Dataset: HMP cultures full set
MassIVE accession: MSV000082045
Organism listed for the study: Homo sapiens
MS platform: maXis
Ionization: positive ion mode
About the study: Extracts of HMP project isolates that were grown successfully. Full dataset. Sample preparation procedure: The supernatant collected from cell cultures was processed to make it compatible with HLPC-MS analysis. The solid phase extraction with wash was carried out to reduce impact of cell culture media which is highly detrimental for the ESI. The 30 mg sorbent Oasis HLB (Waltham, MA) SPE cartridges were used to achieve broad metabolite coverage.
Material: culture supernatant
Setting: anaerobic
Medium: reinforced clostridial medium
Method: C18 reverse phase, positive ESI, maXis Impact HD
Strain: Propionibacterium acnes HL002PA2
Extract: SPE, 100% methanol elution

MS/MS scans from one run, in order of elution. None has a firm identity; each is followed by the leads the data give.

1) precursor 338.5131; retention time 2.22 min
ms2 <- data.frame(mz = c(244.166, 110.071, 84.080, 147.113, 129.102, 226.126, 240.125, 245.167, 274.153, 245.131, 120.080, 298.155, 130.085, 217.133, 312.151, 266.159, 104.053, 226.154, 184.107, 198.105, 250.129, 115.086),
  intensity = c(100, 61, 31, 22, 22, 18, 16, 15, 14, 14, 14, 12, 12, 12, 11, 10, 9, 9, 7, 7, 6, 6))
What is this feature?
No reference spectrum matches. No confident formula. Fragments with one fitting formula: 115.086 C5H11N2O+, 84.080 C5H10N+.

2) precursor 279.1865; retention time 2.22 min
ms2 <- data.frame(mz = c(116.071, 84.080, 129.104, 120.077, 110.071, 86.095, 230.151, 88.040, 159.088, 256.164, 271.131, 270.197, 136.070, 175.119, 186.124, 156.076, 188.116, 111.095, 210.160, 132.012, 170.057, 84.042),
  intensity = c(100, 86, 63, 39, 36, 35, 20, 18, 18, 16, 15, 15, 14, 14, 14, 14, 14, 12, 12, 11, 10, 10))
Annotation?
Best ion formula, uncertain: C19H23N2+. This scan alone may not settle the call. Some main peaks are unassigned, so the spectrum may be mixed.

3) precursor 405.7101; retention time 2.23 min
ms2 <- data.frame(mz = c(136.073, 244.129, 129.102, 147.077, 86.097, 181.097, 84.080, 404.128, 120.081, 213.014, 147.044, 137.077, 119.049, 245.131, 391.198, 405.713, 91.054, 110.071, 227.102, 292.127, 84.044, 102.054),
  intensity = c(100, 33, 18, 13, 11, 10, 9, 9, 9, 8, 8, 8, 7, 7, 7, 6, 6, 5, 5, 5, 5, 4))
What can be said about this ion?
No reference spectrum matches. No confident formula. Fragments with one fitting formula: 120.081 C8H10N+, 91.054 C7H7+, 86.097 C5H12N+, 84.080 C5H10N+.

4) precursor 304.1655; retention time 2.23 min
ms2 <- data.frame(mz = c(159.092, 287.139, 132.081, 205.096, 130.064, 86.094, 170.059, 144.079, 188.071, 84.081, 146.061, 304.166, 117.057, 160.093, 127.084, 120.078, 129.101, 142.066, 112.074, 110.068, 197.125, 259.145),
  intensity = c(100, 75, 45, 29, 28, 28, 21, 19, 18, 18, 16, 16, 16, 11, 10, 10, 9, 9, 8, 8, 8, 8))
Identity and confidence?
Tentatively tryptophylvaline, CC(C)C(NC(=O)C(N)Cc1c[nH]c2ccccc12)C(=O)O or a related isomer (C16H21N3O3, [M+H]+). Likely class: Carboxylic acids and derivatives.
Chance of each structure for C16H21N3O3 [M+H]+: tryptophylvaline, CC(C)C(NC(=O)C(N)Cc1c[nH]c2ccccc12)C(=O)O: 54%; Val-trp, CC(C)C(N)C(=O)NC(Cc1c[nH]c2ccccc12)C(=O)O: 11%; something else: 35%
Assigned peaks: m/z 84.081 C5H10N+; m/z 117.057 C8H7N+•; m/z 129.101 C6H13N2O+ (loss of C10H9NO2); m/z 130.064 C9H8N+ (loss of C7H14N2O3); m/z 132.081 C9H10N+ (loss of C7H12N2O3); m/z 146.061 C9H8NO+ (loss of C7H14N2O2); m/z 159.092 C10H11N2+ (loss of C6H11NO3); m/z 170.059 C11H8NO+ (loss of C5H14N2O2); m/z 188.071 C11H10NO2+ (loss of C5H12N2O); m/z 205.096 C11H13N2O2+ (loss of C5H9NO); m/z 259.145 C15H19N2O2+ (loss of CH3NO); m/z 287.139 C16H19N2O3+ (loss of NH3); m/z 304.166 precursor

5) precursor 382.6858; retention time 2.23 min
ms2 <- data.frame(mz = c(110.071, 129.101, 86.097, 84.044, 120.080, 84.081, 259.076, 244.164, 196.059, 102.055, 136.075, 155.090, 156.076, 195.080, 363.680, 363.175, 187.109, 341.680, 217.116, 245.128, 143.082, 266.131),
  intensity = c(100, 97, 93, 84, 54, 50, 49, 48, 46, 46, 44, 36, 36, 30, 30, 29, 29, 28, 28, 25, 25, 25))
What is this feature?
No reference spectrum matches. No confident formula. Fragments with one fitting formula: 120.080 C8H10N+, 102.055 C4H8NO2+, 86.097 C5H12N+, 84.081 C5H10N+, 84.044 C4H6NO+.

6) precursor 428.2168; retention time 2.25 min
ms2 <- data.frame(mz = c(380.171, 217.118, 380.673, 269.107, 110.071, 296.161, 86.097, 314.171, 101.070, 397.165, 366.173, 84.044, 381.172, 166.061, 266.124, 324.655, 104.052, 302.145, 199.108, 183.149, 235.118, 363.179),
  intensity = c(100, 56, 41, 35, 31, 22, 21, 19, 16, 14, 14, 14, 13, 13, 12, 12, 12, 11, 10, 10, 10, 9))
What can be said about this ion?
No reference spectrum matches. No confident formula. Fragments with one fitting formula: 101.070 C4H9N2O+, 86.097 C5H12N+, 84.044 C4H6NO+.

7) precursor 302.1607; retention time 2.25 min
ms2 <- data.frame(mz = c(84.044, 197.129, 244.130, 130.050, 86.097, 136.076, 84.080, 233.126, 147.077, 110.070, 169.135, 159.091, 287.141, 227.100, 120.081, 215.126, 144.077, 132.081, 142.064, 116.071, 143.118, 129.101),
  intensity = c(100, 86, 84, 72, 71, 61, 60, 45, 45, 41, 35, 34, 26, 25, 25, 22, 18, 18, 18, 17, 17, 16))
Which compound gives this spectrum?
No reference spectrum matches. Ranked ion formulas (unconfirmed): C15H20N5O2+ (72% of fragment height). Fragments with one fitting formula: 143.118 C7H15N2O+, 136.076 C8H10NO+, 132.081 C9H10N+, 120.081 C8H10N+, 116.071 C5H10NO2+, 86.097 C5H12N+, 84.080 C5H10N+, 84.044 C4H6NO+.

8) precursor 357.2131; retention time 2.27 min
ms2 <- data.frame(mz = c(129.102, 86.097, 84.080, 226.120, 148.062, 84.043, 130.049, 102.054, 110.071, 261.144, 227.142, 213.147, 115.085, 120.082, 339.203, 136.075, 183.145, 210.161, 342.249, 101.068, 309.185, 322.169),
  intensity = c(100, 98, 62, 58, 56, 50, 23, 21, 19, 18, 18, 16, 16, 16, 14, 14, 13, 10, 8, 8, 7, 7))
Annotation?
Likely formula C16H28N4O5 ([M+H]+, ion C16H29N4O5+).
Assigned peaks: m/z 84.080 C5H10N+; m/z 86.097 C5H12N+; m/z 102.054 C4H8NO2+; m/z 110.071 C5H8N3+; m/z 115.085 C5H11N2O+; m/z 120.082 C8H10N+; m/z 129.102 C6H13N2O+; m/z 130.049 C5H8NO3+; m/z 136.075 C8H10NO+; m/z 148.062 C8H8N2O+•; m/z 227.142 C14H17N3+•; m/z 261.144 C11H21N2O5+ (loss of C5H8N2); m/z 339.203 C16H27N4O4+ (loss of H2O)

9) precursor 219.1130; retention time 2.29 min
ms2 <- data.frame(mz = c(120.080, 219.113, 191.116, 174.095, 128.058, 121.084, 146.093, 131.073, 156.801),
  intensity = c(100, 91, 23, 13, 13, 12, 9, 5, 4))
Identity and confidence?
Likely formula C12H14N2O2 ([M+H]+, ion C12H15N2O2+). Likely class: Carboxylic acids and derivatives. This scan alone may not settle the call.
Chance of each structure for C12H14N2O2 [M+H]+: Cyclo(L-Phe-Ala), CC1NC(=O)C(Cc2ccccc2)NC1=O: 40%; something else: 60%
Assigned peaks: m/z 120.080 C8H10N+ (loss of C4H5NO2); m/z 219.113 precursor

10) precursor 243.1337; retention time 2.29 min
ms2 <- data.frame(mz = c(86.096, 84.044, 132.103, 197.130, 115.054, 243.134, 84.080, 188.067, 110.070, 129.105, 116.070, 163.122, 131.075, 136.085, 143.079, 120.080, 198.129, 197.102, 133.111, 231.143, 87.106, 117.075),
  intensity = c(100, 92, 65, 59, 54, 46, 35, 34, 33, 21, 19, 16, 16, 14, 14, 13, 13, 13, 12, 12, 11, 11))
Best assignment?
Likely formula C11H18N2O4 ([M+H]+, ion C11H19N2O4+).

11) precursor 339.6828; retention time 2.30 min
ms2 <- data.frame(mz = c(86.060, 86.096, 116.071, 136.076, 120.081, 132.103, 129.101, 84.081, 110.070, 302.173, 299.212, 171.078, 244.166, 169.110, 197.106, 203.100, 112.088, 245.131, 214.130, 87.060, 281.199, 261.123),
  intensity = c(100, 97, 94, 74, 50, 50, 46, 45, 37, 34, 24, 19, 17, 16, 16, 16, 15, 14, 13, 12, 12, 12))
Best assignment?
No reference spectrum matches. No confident formula. Fragments with one fitting formula: 132.103 C6H14NO2+, 120.081 C8H10N+, 116.071 C5H10NO2+, 86.096 C5H12N+, 86.060 C4H8NO+, 84.081 C5H10N+.

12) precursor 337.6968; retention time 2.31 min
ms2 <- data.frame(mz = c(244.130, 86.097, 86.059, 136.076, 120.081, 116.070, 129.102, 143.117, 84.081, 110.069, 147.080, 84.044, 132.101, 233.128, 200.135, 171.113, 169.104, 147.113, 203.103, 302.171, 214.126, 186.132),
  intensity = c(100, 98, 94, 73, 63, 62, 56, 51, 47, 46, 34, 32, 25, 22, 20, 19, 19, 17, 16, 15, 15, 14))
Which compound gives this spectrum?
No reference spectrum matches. No confident formula. Fragments with one fitting formula: 136.076 C8H10NO+, 120.081 C8H10N+, 116.070 C5H10NO2+, 86.097 C5H12N+, 86.059 C4H8NO+, 84.081 C5H10N+, 84.044 C4H6NO+.

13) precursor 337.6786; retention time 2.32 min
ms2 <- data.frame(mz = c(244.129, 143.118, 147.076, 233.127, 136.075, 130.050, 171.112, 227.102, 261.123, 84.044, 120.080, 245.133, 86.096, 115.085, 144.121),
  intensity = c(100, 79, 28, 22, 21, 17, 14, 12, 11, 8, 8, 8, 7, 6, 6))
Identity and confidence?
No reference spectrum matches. No confident formula. Fragments with one fitting formula: 130.050 C5H8NO3+, 115.085 C5H11N2O+, 86.096 C5H12N+, 84.044 C4H6NO+.

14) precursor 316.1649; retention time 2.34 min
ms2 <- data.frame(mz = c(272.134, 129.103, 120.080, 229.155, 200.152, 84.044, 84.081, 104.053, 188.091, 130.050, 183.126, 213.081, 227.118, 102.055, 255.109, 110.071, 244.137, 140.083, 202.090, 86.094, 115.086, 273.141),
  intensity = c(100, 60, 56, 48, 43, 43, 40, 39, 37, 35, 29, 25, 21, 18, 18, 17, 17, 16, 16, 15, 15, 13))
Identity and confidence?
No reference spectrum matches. No confident formula. Fragments with one fitting formula: 130.050 C5H8NO3+, 129.103 C6H13N2O+, 115.086 C5H11N2O+, 102.055 C4H8NO2+, 84.081 C5H10N+, 84.044 C4H6NO+.

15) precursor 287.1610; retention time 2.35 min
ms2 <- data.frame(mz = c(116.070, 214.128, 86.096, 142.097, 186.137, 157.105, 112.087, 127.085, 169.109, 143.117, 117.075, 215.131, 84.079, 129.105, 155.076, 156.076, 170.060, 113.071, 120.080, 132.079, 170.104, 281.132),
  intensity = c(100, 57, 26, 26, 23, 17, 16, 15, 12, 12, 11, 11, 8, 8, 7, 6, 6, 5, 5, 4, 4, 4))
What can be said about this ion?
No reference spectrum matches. No confident formula. Fragments with one fitting formula: 116.070 C5H10NO2+, 86.096 C5H12N+, 84.079 C5H10N+.

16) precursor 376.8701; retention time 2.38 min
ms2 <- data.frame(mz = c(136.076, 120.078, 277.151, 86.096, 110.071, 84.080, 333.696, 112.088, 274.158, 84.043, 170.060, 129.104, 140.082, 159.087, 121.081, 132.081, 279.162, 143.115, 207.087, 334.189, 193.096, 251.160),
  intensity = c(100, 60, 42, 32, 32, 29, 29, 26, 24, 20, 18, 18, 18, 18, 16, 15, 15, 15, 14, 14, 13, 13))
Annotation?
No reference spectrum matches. No confident formula. Fragments with one fitting formula: 132.081 C9H10N+, 86.096 C5H12N+, 84.080 C5H10N+.

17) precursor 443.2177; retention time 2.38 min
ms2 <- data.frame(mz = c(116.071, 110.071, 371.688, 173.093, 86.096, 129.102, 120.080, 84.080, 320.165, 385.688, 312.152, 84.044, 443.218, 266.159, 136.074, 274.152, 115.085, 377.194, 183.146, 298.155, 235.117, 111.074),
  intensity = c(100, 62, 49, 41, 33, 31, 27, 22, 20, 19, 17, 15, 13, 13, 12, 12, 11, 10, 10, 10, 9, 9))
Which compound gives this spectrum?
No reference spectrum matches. No confident formula. Fragments with one fitting formula: 116.071 C5H10NO2+, 115.085 C5H11N2O+, 86.096 C5H12N+, 84.080 C5H10N+, 84.044 C4H6NO+.

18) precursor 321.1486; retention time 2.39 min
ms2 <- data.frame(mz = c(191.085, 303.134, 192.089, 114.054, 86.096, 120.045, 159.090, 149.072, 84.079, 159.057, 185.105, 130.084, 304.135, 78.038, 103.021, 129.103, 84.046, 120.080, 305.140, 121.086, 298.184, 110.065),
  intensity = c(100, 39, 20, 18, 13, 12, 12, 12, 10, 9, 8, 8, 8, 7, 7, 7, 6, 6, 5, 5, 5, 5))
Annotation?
Best ion formula, uncertain: C13H25N2O5S+.
Assigned peaks: m/z 78.038 C2H8NS+; m/z 86.096 C5H12N+; m/z 103.021 C4H7OS+; m/z 114.054 C5H8NO2+; m/z 120.045 C7H6NO+; m/z 120.080 C8H10N+; m/z 121.086 C5H13O3+; m/z 129.103 C6H13N2O+ (loss of C7H12O4S); m/z 149.072 C8H9N2O+ (loss of C5H16O4S); m/z 159.090 C10H11N2+ (loss of C3H14O5S); m/z 191.085 C7H15N2O2S+ (loss of C6H10O3); m/z 303.134 C13H23N2O4S+ (loss of H2O)

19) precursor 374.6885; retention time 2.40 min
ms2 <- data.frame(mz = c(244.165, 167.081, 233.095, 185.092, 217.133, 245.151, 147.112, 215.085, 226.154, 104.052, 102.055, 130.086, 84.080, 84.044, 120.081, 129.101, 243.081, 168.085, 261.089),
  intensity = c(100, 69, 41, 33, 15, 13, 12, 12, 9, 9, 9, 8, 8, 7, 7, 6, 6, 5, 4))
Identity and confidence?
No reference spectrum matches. No confident formula. Fragments with one fitting formula: 147.112 C6H15N2O2+, 130.086 C6H12NO2+, 120.081 C8H10N+, 102.055 C4H8NO2+, 84.080 C5H10N+, 84.044 C4H6NO+.

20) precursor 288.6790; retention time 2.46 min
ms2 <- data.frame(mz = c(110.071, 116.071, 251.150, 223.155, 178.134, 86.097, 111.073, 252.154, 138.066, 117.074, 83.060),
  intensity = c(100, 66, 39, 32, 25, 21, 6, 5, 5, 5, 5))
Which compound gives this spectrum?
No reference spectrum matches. No confident formula. Fragments with one fitting formula: 86.097 C5H12N+.

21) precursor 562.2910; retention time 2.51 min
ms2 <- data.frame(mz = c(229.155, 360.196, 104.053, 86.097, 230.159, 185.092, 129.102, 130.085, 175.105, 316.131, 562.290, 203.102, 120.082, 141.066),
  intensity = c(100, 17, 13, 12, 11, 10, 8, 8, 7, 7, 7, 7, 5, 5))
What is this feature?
Likely formula C24H43N5O8S ([M+H]+, ion C24H44N5O8S+).
Assigned peaks: m/z 86.097 C5H12N+; m/z 104.053 C4H10NS+; m/z 129.102 C6H13N2O+; m/z 130.085 C6H12NO2+; m/z 141.066 C6H9N2O2+; m/z 185.092 C8H13N2O3+; m/z 203.102 C8H15N2O4+; m/z 229.155 C11H21N2O3+; m/z 316.131 C13H22N3O4S+; m/z 562.290 precursor

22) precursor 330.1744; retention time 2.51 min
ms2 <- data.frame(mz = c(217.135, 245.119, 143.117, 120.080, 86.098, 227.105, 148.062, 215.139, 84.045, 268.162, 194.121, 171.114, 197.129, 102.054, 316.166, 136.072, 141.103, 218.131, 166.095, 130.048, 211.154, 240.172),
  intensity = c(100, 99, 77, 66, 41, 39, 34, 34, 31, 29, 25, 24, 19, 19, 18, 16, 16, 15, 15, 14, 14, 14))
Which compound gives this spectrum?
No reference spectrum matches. No confident formula. Fragments with one fitting formula: 120.080 C8H10N+, 102.054 C4H8NO2+, 84.045 C4H6NO+.
